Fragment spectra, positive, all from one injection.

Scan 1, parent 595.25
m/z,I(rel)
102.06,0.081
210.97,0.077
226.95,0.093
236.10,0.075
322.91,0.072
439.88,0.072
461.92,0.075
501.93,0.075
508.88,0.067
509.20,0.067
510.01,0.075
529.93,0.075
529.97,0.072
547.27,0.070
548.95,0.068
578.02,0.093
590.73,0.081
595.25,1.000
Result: Ion formula probably C25H48KO11S+. This ion alone may not settle the call. tR 5.2 min.

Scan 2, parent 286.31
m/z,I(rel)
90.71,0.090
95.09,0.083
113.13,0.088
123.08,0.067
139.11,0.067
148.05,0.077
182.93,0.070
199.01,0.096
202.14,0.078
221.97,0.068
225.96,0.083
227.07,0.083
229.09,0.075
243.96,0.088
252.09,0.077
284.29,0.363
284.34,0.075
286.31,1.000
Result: Ion formula probably C18H40NO+. A better scan would help confirm this. tR 6.2 min.

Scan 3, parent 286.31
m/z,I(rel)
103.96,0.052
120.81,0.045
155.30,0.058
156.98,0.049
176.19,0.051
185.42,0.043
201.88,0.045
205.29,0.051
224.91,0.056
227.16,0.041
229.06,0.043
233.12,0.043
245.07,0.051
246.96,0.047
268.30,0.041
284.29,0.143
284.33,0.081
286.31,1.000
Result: Ion formula probably C18H40NO+. A better scan would help confirm this. tR 6.5 min.

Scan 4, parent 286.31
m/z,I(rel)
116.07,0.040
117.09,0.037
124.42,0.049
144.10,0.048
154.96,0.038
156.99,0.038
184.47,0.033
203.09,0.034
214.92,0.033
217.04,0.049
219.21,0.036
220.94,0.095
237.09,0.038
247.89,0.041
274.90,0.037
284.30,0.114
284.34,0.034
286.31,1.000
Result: Ion formula probably C18H40NO+. A better scan would help confirm this. tR 7.0 min.

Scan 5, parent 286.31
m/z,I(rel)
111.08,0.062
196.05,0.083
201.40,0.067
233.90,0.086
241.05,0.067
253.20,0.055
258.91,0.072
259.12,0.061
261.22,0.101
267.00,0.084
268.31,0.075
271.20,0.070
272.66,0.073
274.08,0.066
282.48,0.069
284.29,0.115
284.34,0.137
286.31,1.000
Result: Ion formula probably C18H40NO+. A better scan would help confirm this. tR 7.5 min.

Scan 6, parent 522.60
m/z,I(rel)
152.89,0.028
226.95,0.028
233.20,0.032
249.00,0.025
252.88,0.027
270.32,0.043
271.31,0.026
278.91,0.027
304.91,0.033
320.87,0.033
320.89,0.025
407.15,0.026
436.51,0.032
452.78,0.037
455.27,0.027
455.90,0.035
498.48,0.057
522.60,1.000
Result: Ion formula probably C36H76N+. A better scan would help confirm this. tR 9.1 min.

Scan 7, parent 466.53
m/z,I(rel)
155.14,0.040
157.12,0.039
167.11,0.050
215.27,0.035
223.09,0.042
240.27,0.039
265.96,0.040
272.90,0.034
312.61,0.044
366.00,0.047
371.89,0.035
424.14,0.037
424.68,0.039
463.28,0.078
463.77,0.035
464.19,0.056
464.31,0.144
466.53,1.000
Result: Ion formula probably C32H68N+. A better scan would help confirm this. tR 9.5 min.

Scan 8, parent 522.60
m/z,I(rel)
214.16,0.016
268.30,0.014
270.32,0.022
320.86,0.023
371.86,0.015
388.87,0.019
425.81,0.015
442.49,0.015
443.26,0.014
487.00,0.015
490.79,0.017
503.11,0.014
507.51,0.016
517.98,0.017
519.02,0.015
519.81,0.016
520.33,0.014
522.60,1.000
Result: Ion formula probably C36H76N+. A better scan would help confirm this. tR 9.6 min.

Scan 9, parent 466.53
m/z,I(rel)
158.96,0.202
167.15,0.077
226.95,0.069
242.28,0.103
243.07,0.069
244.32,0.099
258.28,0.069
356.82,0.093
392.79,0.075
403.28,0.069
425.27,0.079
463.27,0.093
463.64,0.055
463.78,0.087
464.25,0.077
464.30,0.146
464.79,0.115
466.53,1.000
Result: Ion formula probably C32H68N+. A better scan would help confirm this. tR 10.0 min.

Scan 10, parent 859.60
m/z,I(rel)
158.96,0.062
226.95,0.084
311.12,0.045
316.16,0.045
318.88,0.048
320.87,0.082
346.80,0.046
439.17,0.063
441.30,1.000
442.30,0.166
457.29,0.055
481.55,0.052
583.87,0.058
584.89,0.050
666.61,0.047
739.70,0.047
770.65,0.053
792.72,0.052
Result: The ion is C52H84NaO8+. A better scan would help confirm this. tR 10.5 min.

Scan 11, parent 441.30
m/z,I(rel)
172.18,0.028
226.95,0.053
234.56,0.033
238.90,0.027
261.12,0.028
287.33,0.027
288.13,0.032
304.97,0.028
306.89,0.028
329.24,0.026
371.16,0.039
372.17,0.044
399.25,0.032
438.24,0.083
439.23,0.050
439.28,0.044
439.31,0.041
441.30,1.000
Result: The ion is C26H42NaO4+. A better scan would help confirm this. tR 11.1 min.

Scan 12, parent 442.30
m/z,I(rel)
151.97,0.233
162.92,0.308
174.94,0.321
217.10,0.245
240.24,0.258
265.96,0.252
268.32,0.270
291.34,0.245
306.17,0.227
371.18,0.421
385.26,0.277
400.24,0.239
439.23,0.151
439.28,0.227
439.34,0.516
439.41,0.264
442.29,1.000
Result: Ion formula probably C26H42NaO4+. The selected precursor is its M+1 isotope peak. tR 11.4 min.

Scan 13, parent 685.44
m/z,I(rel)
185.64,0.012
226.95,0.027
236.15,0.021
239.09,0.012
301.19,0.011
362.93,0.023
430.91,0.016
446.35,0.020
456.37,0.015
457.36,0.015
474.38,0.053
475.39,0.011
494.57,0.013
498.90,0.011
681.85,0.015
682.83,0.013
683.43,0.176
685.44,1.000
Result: The ion is C42H63NaO4P+. This ion alone may not settle the call. tR 11.7 min.

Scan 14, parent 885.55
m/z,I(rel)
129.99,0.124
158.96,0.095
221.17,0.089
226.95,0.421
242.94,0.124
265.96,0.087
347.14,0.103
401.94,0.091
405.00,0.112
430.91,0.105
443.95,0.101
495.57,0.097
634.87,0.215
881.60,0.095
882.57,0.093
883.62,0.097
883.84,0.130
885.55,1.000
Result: Ion formula probably C55H73N4O6+. This ion alone may not settle the call. tR 11.7 min.

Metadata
Organism or sample type: Cyanobacteria
MS platform: maXis
Preparation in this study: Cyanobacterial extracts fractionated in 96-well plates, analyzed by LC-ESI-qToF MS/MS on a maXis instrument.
Sample: method: LC-ESI-qToF MS/MS, maXis
Project: Cyanobacteria
